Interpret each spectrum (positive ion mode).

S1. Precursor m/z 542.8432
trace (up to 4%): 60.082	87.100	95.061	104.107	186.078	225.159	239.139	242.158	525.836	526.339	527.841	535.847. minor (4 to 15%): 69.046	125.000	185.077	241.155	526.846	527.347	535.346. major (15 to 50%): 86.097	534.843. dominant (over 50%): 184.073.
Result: Fragments with one fitting formula: 86.097 C5H12N+, 69.046 C3H5N2+. Formula: undetermined. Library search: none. Retention time: 10.2 min.

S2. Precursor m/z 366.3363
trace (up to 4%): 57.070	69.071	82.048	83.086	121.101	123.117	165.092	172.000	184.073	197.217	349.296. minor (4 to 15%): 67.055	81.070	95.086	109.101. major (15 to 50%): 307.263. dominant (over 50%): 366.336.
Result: Peaks explained: 95.086 C7H11+, 81.070 C6H9+. The ion is C23H44NO2+. Retention time: 10.4 min.

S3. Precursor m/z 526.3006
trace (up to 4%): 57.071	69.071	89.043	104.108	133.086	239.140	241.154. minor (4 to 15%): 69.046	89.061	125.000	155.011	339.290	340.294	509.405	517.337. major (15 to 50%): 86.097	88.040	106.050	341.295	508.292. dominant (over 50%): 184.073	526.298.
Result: Precursor loses H2O to 508.292. Fragments with one fitting formula: 106.050 C3H8NO3+, 88.040 C3H6NO2+, 86.097 C5H12N+. Formula: undetermined. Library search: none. Retention time: 10.8 min.

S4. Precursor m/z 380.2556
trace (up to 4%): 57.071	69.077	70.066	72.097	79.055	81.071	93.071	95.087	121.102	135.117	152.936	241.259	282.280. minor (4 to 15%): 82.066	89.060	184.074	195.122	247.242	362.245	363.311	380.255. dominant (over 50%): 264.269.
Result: The ion is C18H39NO5P+. Some main peaks are unassigned, so the spectrum may be mixed. Retention time: 10.3 min.

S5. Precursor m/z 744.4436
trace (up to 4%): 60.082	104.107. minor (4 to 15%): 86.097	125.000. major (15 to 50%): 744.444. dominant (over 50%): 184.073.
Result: Fragments with one fitting formula: 86.097 C5H12N+. Ranked ion formulas (unconfirmed): C38H67NO11P+ 0.23. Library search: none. Retention time: 10.7 min.

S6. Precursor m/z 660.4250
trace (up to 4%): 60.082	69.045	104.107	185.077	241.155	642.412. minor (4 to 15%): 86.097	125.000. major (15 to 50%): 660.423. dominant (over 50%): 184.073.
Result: Tentatively the lipid PC 26:2;O2 (C34H64NO10P, [M+H-H2O]+). Retention time: 10.4 min.

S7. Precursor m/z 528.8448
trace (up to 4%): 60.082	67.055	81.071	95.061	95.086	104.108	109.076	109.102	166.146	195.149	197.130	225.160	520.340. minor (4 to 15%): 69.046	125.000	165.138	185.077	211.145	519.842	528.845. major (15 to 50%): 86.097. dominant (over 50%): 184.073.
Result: Fragments with one fitting formula: 86.097 C5H12N+, 69.046 C3H5N2+. Formula: undetermined. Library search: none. Retention time: 10.4 min.

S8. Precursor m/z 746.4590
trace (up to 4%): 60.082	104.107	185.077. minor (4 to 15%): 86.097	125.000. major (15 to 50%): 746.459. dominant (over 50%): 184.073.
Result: Tentatively the lipid PC 30:4;O3 (C38H68NO11P, [M+H]+). Retention time: 10.7 min.

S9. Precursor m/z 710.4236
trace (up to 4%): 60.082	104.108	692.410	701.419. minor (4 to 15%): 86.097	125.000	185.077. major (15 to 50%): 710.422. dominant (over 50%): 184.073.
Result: [M+H]+ of C34H64NO12P; a weak lead is CCCCCOC(=O)CCCCCCC(=O)OCC(COP(=O)([O-])OCC[N+](C)(C)C)OC(=O)CCCCCCC(=O)OCCCCC or something close to it. Likely class: Glycerophospholipids. Retention time: 10.2 min.
Possible structures for C34H64NO12P [M+H]+ (probability): CCCCCOC(=O)CCCCCCC(=O)OCC(COP(=O)([O-])OCC[N+](C)(C)C)OC(=O)CCCCCCC(=O)OCCCCC 14% | CCCCCCCCOC(=O)CCCCCCCC(=O)OCC(COP(=O)([O-])OCC[N+](C)(C)C)OC(=O)CCCCCCCC(=O)O (in silico) 3% | not listed 83%

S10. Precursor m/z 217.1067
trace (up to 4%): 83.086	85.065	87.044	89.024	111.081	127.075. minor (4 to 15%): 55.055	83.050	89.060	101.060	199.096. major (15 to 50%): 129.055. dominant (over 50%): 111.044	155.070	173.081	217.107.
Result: Precursor loses H2O to 199.096. Fragments: 173.081 C8H13O4+, 155.070 C8H11O3+. [M+H]+ of C10H16O5; best candidate, uncertain: Lactone G (AA-DEG), O=C1CCCCC(=O)OCCOCCO1. Retention time: 10.6 min.
Possible structures for C10H16O5 [M+H]+ (probability): Lactone G (AA-DEG), O=C1CCCCC(=O)OCCOCCO1 62% | not listed 38%

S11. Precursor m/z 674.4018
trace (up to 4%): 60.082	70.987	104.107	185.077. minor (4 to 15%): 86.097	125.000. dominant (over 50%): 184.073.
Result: C34H61NO10P+; most likely C34H60NO10P as [M+H]+. No structure assigned. Likely class: Glycerophospholipids. Retention time: 10.6 min.

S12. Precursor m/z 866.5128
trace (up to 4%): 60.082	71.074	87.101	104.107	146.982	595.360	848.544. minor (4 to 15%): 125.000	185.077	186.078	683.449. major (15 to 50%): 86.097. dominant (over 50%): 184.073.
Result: Best ion formula, uncertain: C46H77NO12P+. Retention time: 10.4 min.
Possible structures for C46H76NO12P [M+H]+ (probability): CCC=CCC(O)C=CC=CC=CC=CC(O)C(O)CCCC(=O)OCC(COP(=O)([O-])OCC[N+](C)(C)C)OC(=O)CCCCCCCCc1oc(CCC)c(C)c1C 21% | CCC=CCC(O)C=CC=CC=CC=CC(O)C(O)CCCC(=O)OC(COC(=O)CCCCCCCCc1oc(CCC)c(C)c1C)COP(=O)([O-])OCC[N+](C)(C)C 20% | not listed 59%

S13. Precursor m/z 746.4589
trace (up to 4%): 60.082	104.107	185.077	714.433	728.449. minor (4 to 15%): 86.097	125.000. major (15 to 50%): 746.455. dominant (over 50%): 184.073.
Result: Tentatively the lipid PC 30:4;O3 (C38H68NO11P, [M+H]+). Retention time: 10.3 min.

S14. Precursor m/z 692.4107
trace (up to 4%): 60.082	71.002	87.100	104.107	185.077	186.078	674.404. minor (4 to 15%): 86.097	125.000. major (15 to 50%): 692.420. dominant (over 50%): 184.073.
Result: C34H63NO11P+; most likely C34H62NO11P as [M+H]+. No structure assigned. Retention time: 10.3 min.

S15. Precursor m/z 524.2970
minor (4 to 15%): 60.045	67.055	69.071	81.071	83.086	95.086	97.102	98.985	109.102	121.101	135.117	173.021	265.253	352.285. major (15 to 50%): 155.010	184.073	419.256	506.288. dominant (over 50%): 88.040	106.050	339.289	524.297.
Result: Precursor loses H2O to 506.288. Fragments with one fitting formula: 106.050 C3H8NO3+, 88.040 C3H6NO2+, 83.086 C6H11+. Formula: undetermined. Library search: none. Retention time: 10.8 min.

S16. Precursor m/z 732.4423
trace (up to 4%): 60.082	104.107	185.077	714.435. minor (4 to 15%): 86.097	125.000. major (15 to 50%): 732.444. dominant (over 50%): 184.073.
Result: Best ion formula, uncertain: C37H67NO11P+. Retention time: 10.7 min.

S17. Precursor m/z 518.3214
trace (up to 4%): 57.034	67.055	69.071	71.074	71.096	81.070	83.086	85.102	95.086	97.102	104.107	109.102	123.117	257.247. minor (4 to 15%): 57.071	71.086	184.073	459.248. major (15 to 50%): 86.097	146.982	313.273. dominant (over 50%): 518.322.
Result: Probably LPC 16:0, C24H50NO7P, as [M+Na]+. Retention time: 10.8 min.

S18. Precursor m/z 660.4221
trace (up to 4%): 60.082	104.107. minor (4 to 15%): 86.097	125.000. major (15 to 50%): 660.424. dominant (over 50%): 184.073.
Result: Tentatively the lipid PC 26:2;O2 (C34H64NO10P, [M+H-H2O]+). Retention time: 10.8 min.

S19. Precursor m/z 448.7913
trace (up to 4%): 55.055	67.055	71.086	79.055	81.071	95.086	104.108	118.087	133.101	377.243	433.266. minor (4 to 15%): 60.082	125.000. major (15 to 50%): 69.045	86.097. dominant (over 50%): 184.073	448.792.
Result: Fragments with one fitting formula: 86.097 C5H12N+, 69.045 C3H5N2+. Formula: undetermined. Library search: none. Retention time: 10.7 min.

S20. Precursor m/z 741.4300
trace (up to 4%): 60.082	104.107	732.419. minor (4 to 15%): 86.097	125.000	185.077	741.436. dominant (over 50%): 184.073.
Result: [M+H]+ of C35H61N6O9P; probably CCCCCCCCCCCCCC=CC(O)C(COP(=O)([O-])OCC[N+](C)(C)C)NC(=O)CCCCCNc1ccc([N+](=O)[O-])c2nonc12 or a near isomer. Retention time: 10.7 min.
Possible structures for C35H61N6O9P [M+H]+ (probability): CCCCCCCCCCCCCC=CC(O)C(COP(=O)([O-])OCC[N+](C)(C)C)NC(=O)CCCCCNc1ccc([N+](=O)[O-])c2nonc12 70% | not listed 30%

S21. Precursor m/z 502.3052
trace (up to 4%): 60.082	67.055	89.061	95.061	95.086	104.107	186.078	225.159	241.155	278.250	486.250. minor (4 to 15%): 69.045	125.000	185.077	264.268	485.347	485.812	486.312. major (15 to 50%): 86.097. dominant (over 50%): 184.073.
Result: Fragments with one fitting formula: 86.097 C5H12N+, 69.045 C3H5N2+. Formula: undetermined. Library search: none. Retention time: 10.6 min.

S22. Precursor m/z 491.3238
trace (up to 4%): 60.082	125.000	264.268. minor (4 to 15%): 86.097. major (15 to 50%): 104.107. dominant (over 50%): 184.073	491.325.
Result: Tentatively the lipid SM 19:2;O2 (C24H47N2O6P, [M+H]+). Retention time: 10.2 min.

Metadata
Mass spectrometer: Q Exactive
Material: lipid standard mix
Method: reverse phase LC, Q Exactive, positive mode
Run type: standard
Dataset: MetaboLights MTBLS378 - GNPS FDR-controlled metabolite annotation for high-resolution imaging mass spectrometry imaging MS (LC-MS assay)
